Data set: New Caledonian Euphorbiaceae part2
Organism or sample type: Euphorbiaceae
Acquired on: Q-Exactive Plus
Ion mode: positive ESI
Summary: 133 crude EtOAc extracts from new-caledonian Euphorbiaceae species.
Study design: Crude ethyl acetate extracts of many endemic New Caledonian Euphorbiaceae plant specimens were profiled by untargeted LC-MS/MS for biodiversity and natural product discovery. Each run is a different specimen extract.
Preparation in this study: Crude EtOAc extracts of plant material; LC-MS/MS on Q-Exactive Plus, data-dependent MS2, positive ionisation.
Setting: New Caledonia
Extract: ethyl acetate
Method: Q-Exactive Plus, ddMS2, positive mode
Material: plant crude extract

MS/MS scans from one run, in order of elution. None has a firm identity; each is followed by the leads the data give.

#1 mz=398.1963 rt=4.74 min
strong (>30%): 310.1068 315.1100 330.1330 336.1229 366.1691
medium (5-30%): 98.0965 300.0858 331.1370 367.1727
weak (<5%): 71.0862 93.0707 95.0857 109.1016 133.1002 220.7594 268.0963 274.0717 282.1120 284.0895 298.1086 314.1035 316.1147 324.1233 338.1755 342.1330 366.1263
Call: By mass alone: 98.0965 C6H12N+. No formula scored well. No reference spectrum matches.

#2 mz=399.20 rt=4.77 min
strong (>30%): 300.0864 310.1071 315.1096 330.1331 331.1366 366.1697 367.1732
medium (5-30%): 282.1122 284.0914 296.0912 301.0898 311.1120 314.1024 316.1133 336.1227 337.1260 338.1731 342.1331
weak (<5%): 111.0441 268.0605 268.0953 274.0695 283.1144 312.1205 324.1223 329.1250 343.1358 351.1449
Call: C23H28NO5+; most likely C23H27NO5 as [M+H]+. No structure assigned. The selected precursor is its M+1 isotope peak. Confidence 0.76.

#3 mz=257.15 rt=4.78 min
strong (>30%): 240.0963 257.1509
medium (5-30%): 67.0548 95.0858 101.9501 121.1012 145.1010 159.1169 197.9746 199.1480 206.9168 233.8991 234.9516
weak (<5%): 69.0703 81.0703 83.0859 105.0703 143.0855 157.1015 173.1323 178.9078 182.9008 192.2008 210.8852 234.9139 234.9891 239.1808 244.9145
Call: By mass alone: 145.1010 C11H13+, 121.1012 C9H13+, 95.0858 C7H11+. No formula scored well. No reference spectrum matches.

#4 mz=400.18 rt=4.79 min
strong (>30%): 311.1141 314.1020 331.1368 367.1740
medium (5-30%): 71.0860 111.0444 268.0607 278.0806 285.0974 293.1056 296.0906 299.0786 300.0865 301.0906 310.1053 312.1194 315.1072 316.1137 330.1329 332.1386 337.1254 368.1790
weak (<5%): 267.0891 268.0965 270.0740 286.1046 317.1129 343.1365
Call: By mass alone: 111.0444 C6H7O2+, 71.0860 C5H11+. No formula scored well. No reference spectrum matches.

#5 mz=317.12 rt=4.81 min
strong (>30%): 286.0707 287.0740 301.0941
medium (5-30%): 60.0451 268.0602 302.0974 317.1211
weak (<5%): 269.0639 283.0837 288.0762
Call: Best ion formula, uncertain: C17H18NO5+. The selected precursor is its M+1 isotope peak. Confidence 0.63.

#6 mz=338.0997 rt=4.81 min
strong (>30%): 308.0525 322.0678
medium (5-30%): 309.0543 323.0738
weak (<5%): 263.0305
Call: No formula scored well. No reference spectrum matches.

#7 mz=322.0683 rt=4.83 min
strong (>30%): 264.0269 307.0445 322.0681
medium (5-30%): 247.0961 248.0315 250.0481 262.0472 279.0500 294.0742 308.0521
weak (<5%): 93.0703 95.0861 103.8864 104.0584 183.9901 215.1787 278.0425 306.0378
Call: By mass alone: 95.0861 C7H11+, 93.0703 C7H9+. No formula scored well. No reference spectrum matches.

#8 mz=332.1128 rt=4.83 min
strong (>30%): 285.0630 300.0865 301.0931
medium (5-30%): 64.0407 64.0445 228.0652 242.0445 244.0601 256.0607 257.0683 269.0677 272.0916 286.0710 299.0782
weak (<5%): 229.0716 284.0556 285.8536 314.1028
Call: No formula scored well. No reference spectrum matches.

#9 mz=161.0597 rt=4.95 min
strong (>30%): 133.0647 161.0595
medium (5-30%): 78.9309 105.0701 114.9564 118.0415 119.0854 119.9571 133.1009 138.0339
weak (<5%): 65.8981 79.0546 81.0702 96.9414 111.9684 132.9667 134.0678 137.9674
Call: By mass alone: 133.0647 C9H9O+, 105.0701 C8H9+. No formula scored well. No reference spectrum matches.

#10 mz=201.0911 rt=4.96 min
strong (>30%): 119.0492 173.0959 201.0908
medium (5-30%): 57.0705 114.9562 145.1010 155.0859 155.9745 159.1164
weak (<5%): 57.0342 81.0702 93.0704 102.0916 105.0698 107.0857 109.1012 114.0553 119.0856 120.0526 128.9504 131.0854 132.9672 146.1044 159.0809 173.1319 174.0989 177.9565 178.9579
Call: By mass alone: 173.0959 C12H13O+, 155.0859 C12H11+, 145.1010 C11H13+. No formula scored well. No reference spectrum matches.

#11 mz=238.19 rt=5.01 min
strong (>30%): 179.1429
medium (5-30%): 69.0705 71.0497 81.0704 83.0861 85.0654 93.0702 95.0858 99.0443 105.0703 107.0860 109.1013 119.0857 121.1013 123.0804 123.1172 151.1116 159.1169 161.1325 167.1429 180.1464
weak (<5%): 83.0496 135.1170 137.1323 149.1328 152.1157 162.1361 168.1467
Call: By mass alone: 167.1429 C11H19O+, 151.1116 C10H15O+, 71.0497 C4H7O+. No formula scored well. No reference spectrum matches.

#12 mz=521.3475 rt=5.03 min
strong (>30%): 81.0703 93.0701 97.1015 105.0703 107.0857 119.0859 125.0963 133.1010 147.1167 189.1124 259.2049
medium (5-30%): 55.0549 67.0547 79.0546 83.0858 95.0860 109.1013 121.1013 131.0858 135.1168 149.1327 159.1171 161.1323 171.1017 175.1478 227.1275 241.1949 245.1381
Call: By mass alone: 147.1167 C11H15+, 125.0963 C8H13O+, 97.1015 C7H13+. No formula scored well. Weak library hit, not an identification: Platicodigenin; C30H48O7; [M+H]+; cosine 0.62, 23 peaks.

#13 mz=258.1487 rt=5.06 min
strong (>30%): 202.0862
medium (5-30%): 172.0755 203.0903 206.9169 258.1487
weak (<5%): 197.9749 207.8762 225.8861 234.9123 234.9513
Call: By mass alone: 172.0755 C11H10NO+. No formula scored well. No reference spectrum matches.

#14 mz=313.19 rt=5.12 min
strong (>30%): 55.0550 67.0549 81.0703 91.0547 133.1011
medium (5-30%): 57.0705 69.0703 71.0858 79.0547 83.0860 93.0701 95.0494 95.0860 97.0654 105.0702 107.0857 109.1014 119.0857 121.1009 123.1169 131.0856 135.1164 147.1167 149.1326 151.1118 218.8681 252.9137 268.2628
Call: By mass alone: 133.1011 C10H13+, 91.0547 C7H7+, 81.0703 C6H9+. Possible markers: 91.0547 (benzyl or tropylium). No formula scored well. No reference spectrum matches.

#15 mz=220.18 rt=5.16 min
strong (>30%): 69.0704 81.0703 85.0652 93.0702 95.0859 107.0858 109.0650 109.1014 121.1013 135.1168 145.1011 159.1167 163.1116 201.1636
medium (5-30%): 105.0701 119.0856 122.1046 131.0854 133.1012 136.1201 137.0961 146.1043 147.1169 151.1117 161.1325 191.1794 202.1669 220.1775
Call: By mass alone: 145.1011 C11H13+, 107.0858 C8H11+, 81.0703 C6H9+. No formula scored well. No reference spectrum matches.

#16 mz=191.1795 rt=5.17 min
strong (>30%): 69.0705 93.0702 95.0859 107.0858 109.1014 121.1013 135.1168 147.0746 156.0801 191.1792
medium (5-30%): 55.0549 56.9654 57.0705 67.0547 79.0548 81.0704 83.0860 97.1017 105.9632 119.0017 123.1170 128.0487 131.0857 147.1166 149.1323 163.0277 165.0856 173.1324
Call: By mass alone: 135.1168 C10H15+, 121.1013 C9H13+, 107.0858 C8H11+. No formula scored well. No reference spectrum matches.

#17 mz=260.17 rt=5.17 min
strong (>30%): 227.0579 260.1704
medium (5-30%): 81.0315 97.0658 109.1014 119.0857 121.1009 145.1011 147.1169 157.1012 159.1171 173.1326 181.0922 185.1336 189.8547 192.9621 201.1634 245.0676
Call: Best ion formula, uncertain: C15H24NaO2+. The selected precursor is its M+1 isotope peak. Confidence 0.81.

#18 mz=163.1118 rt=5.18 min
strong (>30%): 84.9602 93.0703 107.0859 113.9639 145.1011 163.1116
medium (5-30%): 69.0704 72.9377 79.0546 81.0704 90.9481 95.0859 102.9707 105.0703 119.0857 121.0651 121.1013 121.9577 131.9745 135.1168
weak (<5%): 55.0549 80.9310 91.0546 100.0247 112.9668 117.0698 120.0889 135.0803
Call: By mass alone: 145.1011 C11H13+, 107.0859 C8H11+, 93.0703 C7H9+. No formula scored well. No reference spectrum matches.

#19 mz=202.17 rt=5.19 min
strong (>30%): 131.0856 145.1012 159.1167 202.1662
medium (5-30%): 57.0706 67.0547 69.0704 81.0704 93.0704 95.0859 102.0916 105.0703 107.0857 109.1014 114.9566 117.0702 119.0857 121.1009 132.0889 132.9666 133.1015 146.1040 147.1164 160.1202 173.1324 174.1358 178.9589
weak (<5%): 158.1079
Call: By mass alone: 159.1167 C12H15+, 145.1012 C11H13+, 131.0856 C10H11+. No formula scored well. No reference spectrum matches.
